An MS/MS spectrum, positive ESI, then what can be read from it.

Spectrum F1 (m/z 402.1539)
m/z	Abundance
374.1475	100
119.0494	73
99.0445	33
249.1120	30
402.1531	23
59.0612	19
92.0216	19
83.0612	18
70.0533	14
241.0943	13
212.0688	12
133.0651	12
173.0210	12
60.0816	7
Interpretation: By mass alone: 99.0445 C5H7O2+, 83.0612 C4H7N2+. Retention 2.6 min.

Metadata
Species: Homo sapiens
Mass spectrometer: Q-Exactive MS
Study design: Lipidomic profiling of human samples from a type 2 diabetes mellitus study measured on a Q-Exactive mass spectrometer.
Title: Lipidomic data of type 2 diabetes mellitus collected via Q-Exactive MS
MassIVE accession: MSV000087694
